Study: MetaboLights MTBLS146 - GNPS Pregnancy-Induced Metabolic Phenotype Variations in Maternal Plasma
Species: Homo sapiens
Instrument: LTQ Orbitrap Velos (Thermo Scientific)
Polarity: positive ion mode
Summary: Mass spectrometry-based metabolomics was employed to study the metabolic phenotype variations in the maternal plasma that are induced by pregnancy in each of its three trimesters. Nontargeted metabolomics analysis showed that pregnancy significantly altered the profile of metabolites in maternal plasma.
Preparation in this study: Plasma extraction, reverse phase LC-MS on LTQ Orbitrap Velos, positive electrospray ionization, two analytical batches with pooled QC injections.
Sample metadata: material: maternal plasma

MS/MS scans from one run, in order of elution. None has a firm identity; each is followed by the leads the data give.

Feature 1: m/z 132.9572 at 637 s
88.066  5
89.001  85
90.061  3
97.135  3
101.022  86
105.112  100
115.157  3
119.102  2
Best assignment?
Reads as inorganic or metal-containing ion. A better scan would help confirm this. (p = 0.52)

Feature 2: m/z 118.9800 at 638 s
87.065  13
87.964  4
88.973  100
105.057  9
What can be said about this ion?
Reads as inorganic or metal-containing ion. A better scan would help confirm this. (p = 0.78)

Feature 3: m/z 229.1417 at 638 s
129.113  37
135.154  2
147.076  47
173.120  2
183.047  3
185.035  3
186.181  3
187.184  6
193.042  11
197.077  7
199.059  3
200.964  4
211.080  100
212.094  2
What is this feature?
Best ion formula, uncertain: C12H21O4+. A better scan would help confirm this. Much of the strong signal is not assigned to this ion.

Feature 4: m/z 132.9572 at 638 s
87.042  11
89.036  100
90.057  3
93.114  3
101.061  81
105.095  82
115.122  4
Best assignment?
Reads as inorganic or metal-containing ion. A better scan would help confirm this. (p = 0.63)

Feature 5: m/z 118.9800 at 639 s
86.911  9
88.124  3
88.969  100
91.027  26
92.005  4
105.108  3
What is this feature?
Reads as inorganic or metal-containing ion. A better scan would help confirm this. (p = 0.78)

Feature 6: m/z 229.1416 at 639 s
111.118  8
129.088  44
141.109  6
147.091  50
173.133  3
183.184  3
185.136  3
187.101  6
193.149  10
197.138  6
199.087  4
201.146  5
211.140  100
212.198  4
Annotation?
Ion formula C12H21O4+; adduct and structure open. A better scan would help confirm this. Much of the strong signal is not assigned to this ion.

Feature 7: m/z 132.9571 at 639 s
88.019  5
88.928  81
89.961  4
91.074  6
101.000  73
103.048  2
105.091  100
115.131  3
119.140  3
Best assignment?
Reads as inorganic or metal-containing ion. A better scan would help confirm this. (p = 0.64)

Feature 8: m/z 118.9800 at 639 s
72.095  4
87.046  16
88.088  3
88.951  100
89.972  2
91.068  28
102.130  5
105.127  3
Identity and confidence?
Reads as inorganic or metal-containing ion. A better scan would help confirm this. (p = 0.78)

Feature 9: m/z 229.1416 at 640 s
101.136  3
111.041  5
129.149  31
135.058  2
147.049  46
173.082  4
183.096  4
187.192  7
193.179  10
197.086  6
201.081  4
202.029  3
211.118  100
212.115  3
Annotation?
Best ion formula, uncertain: C12H21O4+. A better scan would help confirm this. Much of the strong signal is not assigned to this ion.

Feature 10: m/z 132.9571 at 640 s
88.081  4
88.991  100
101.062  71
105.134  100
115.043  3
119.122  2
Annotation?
Reads as inorganic or metal-containing ion. A better scan would help confirm this. (p = 0.66)

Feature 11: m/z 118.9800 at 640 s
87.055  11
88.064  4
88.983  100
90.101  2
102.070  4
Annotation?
Reads as inorganic or metal-containing ion. A better scan would help confirm this. (p = 0.78)

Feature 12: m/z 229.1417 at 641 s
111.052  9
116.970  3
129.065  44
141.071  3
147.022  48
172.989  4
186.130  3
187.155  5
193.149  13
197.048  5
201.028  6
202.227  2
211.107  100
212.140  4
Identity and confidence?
Best ion formula, uncertain: C12H21O4+. A better scan would help confirm this. Much of the strong signal is not assigned to this ion.

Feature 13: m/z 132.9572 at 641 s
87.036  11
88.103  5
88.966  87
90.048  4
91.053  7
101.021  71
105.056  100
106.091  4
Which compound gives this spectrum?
Reads as inorganic or metal-containing ion. A better scan would help confirm this. (p = 0.66)

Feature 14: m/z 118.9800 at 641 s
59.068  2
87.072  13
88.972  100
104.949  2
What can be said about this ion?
Reads as inorganic or metal-containing ion. A better scan would help confirm this. (p = 0.78)

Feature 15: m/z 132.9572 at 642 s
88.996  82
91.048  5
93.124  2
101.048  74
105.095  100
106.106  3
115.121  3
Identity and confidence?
Reads as inorganic or metal-containing ion. A better scan would help confirm this. (p = 0.51)

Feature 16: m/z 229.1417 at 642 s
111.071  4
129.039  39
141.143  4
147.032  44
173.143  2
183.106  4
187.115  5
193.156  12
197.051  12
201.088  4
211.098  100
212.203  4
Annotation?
Best ion formula, uncertain: C12H21O4+. A better scan would help confirm this. Much of the strong signal is not assigned to this ion.

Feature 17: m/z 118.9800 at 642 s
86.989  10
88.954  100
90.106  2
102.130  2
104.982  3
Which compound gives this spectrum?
Reads as inorganic or metal-containing ion. A better scan would help confirm this. (p = 0.78)

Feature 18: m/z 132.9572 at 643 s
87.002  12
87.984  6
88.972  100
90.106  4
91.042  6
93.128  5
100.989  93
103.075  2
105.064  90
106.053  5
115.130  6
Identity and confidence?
Reads as inorganic or metal-containing ion. A better scan would help confirm this. (p = 0.66)

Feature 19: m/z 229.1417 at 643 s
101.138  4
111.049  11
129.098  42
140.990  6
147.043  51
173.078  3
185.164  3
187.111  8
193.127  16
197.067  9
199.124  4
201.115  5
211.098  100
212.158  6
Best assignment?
Best ion formula, uncertain: C12H21O4+. A better scan would help confirm this. Much of the strong signal is not assigned to this ion.

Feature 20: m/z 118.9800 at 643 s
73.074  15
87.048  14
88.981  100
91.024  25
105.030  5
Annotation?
Reads as inorganic or metal-containing ion. A better scan would help confirm this. (p = 0.78)

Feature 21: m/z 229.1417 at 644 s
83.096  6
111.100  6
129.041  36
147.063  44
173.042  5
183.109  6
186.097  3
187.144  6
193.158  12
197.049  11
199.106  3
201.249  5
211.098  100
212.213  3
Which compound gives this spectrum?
Best ion formula, uncertain: C12H21O4+. A better scan would help confirm this. Much of the strong signal is not assigned to this ion.

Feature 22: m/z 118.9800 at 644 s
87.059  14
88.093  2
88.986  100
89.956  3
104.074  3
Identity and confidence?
Reads as inorganic or metal-containing ion. A better scan would help confirm this. (p = 0.78)

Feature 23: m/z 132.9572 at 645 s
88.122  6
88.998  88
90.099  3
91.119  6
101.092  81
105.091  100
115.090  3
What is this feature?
Reads as inorganic or metal-containing ion. A better scan would help confirm this. (p = 0.55)

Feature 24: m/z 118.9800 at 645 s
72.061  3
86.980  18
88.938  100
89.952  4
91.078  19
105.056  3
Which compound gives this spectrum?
Reads as inorganic or metal-containing ion. A better scan would help confirm this. (p = 0.78)

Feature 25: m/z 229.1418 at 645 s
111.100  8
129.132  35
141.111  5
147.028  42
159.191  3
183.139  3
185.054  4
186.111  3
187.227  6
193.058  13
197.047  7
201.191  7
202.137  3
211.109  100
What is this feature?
Best ion formula, uncertain: C12H21O4+. A better scan would help confirm this. Much of the strong signal is not assigned to this ion.

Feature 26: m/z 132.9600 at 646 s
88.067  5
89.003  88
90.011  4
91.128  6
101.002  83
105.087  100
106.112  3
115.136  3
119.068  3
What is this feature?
Reads as inorganic or metal-containing ion. A better scan would help confirm this. (p = 0.78)

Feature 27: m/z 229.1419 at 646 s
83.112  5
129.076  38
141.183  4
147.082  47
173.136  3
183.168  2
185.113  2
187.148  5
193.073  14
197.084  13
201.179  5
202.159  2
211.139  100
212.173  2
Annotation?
Best ion formula, uncertain: C12H21O4+. A better scan would help confirm this. Much of the strong signal is not assigned to this ion.

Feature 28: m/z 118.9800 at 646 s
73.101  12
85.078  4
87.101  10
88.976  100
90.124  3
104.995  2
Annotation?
Reads as inorganic or metal-containing ion. A better scan would help confirm this. (p = 0.78)

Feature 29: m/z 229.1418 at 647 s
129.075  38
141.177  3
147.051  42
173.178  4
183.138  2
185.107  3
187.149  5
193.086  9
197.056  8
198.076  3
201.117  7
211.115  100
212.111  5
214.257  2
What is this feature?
Best ion formula, uncertain: C12H21O4+. A better scan would help confirm this. Much of the strong signal is not assigned to this ion.
